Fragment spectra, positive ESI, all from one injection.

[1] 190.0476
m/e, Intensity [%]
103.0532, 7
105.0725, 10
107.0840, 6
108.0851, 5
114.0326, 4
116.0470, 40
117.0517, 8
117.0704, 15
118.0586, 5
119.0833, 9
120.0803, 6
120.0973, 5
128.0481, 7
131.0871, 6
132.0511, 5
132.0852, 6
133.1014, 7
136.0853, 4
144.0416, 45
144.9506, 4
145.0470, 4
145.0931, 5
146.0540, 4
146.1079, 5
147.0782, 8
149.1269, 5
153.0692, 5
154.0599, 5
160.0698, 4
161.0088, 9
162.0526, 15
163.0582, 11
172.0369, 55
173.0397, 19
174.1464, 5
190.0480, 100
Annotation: Assigned ions: 172.0369 C8H7NNaO2+, 144.0416 C7H7NNaO+. Ion C8H9NNaO3+, likely [M+Na]+ of C8H9NO3; structure open. RT 180 s.
Candidates for C8H9NO3 [M+Na]+, with the chance of each: 47% Glycin, O=C(O)CNc1ccc(O)cc1; 53% none of these

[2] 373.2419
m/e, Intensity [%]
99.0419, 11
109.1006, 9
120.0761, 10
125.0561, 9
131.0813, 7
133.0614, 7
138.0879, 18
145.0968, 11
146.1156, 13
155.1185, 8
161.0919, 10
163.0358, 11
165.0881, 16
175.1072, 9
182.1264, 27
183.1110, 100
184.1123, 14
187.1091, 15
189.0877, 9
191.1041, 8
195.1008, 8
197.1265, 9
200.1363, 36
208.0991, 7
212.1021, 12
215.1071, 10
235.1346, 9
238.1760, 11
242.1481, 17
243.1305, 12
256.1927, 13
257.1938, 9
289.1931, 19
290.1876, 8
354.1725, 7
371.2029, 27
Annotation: Fragments with one fitting formula: 161.0919 C6H13N2O3+, 145.0968 C6H13N2O2+, 109.1006 C8H13+. RT 181 s.

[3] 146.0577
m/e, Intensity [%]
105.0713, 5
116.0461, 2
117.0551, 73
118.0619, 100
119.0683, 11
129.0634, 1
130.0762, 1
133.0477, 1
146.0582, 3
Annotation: Tentative composition C7H9NNaO+. RT 182 s.

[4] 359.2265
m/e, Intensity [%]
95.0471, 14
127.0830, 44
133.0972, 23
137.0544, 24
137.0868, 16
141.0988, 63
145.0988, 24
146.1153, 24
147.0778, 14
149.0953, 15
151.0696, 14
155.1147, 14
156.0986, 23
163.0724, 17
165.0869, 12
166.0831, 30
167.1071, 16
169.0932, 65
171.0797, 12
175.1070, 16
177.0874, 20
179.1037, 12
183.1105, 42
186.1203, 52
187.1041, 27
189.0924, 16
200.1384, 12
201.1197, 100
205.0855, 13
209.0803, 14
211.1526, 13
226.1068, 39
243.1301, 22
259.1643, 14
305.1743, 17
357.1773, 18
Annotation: Fragments with one fitting formula: 167.1071 C10H15O2+, 133.0972 C5H13N2O2+. RT 182 s.

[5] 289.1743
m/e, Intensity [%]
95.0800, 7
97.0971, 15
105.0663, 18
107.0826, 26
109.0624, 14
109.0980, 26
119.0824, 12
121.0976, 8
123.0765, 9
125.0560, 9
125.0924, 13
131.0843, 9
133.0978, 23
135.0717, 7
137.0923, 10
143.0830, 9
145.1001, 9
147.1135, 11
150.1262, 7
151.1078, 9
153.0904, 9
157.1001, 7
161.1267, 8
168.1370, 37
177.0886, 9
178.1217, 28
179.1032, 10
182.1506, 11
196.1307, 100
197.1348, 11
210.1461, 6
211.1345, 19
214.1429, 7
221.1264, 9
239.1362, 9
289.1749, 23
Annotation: Fragments with one fitting formula: 151.1078 C5H15N2O3+. RT 183 s.

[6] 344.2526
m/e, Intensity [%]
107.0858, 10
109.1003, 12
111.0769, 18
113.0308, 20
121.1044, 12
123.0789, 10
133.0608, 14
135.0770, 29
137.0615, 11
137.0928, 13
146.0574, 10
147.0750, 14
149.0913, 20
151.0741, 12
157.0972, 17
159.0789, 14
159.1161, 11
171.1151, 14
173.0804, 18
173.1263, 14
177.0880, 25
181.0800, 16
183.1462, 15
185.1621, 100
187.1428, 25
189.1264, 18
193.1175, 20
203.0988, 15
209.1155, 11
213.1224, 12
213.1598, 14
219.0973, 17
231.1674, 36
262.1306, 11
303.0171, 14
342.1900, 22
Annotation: Ion formula C17H34N3O4+; adduct and structure open. This scan alone may not settle the call. RT 184 s.

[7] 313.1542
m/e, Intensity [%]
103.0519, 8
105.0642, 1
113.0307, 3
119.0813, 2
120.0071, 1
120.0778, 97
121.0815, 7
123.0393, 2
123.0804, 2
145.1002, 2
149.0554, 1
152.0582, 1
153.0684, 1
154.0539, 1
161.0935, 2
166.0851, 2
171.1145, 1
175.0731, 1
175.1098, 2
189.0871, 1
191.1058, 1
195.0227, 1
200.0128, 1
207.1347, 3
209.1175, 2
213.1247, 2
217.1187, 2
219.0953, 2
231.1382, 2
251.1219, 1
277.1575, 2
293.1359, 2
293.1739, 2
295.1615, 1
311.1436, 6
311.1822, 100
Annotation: Ion formula C18H21N2O3+; adduct and structure open. This scan alone may not settle the call. RT 185 s.

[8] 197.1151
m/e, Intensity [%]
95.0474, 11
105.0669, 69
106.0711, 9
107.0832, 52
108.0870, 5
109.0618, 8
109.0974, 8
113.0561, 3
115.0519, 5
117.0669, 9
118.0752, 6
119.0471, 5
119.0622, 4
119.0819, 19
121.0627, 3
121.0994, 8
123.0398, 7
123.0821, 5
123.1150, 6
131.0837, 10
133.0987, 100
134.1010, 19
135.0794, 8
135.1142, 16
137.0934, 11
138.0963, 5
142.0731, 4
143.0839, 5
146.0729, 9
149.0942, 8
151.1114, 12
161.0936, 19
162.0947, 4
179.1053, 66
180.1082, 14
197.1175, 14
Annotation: Assigned ions: 149.0942 C8H14NaO+, 137.0934 C7H14NaO+, 109.0618 C5H10NaO+, 95.0474 C4H8NaO+. Tentative composition C9H18NaO3+. RT 186 s.

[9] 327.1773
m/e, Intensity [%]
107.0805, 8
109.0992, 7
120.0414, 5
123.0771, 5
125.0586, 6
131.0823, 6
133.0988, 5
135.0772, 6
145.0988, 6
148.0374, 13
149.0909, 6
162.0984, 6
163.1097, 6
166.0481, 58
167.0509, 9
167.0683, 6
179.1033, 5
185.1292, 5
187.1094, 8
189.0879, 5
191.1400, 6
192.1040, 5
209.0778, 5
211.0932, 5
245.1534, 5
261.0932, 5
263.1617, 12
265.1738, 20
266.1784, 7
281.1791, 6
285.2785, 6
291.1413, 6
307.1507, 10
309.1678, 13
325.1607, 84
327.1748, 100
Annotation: Precursor loses H2O to 309.1678, CH2O2 + H2O to 263.1617. RT 187 s.

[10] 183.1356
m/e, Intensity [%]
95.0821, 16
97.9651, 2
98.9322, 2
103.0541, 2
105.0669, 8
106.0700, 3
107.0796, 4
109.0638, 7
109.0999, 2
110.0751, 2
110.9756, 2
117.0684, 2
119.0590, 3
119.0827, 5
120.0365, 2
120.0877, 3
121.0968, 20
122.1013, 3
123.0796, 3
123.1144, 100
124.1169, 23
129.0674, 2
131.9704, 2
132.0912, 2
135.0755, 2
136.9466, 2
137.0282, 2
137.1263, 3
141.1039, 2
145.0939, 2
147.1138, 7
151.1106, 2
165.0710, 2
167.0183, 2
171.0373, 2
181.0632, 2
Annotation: Precursor loses C2H4O2 to 123.1144. RT 189 s.

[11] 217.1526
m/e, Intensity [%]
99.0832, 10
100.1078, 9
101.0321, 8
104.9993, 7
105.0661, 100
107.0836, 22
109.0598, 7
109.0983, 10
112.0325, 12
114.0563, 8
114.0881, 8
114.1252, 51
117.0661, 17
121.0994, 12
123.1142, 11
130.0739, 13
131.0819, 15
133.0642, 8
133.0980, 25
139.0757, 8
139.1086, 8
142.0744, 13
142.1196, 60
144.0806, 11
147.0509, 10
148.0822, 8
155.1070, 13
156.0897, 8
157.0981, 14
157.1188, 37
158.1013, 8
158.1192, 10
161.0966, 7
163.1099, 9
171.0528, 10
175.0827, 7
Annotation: Unknown. RT 191 s.

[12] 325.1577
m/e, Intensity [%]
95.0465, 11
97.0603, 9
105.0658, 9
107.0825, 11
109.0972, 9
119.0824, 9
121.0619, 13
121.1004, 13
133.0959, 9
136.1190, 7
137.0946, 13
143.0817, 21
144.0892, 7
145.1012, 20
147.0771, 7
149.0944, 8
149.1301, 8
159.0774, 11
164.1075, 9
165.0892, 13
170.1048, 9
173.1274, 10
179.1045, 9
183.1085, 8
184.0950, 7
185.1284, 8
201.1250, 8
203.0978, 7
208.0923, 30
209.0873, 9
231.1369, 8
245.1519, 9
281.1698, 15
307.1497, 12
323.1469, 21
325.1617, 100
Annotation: Fragments with one fitting formula: 145.1012 C11H13+, 143.0817 C6H11N2O2+, 121.1004 C9H13+. RT 192 s.

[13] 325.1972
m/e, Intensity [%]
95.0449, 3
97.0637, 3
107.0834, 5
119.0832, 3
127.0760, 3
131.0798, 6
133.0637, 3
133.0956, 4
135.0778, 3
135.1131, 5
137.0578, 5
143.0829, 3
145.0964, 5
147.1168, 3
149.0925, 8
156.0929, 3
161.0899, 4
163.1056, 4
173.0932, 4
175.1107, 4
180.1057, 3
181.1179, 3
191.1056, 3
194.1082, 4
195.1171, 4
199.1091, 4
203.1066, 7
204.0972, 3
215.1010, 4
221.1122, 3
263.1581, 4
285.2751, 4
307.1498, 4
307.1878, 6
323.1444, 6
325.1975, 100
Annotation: Tentative composition C16H30NaO5+. This scan alone may not settle the call. RT 195 s.

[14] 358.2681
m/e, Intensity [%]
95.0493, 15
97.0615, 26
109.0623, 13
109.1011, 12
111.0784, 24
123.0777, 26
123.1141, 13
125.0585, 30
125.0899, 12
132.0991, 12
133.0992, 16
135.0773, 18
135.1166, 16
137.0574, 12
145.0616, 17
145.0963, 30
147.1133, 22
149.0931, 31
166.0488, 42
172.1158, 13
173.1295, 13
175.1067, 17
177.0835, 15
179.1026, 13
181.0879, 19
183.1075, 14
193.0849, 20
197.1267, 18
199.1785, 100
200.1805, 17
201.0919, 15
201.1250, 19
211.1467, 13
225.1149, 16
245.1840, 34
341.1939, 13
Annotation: Tentative composition C18H36N3O4+. This scan alone may not settle the call. RT 195 s.

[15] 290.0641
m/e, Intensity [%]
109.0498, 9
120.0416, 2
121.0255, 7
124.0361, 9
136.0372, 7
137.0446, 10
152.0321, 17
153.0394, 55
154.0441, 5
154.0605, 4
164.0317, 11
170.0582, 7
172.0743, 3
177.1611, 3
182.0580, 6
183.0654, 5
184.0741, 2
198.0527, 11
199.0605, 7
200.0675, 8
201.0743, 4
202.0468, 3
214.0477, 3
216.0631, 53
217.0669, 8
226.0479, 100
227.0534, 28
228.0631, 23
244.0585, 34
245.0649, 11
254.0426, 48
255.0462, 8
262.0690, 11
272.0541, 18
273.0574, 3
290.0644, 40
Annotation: Tentatively 3-(5-carboxy-2-hydroxyanilino)-4-hydroxybenzoic acid, O=C(O)c1ccc(O)c(Nc2cc(C(=O)O)ccc2O)c1 or a related isomer (C14H11NO6, [M+H]+). RT 196 s.

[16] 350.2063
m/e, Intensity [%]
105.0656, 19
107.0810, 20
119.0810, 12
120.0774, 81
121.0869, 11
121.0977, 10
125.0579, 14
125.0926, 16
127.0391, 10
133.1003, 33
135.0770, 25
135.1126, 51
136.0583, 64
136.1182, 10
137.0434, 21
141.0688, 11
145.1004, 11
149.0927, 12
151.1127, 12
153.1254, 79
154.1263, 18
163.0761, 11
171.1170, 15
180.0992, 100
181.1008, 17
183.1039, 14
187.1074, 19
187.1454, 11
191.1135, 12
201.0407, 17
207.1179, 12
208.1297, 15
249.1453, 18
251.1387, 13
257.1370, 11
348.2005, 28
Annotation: Tentative composition C18H28N3O4+. This scan alone may not settle the call. RT 196 s.
Candidates for C18H27N3O4 [M+H]+, with the chance of each: 6% Leu-Ala-Phe, CC(C)CC(N)C(=O)NC(C)C(=O)NC(Cc1ccccc1)C(=O)O; 5% Ile-Ala-Phe, CCC(C)C(N)C(=O)NC(C)C(=O)NC(Cc1ccccc1)C(=O)O; 4% Ala-Ile-Phe, CCC(C)C(NC(=O)C(C)N)C(=O)NC(Cc1ccccc1)C(=O)O; 3% Ala-Leu-Phe, CC(C)CC(NC(=O)C(C)N)C(=O)NC(Cc1ccccc1)C(=O)O; 82% none of these

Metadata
Organism or sample type: Atta texana
Acquired on: maXis
Study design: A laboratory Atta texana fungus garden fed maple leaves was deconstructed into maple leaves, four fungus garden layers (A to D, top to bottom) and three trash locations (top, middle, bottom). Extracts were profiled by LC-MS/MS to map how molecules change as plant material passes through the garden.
Setting: fungus garden layer A
Material: fungus garden
Extract: dichloromethane-methanol (2:1)
Method: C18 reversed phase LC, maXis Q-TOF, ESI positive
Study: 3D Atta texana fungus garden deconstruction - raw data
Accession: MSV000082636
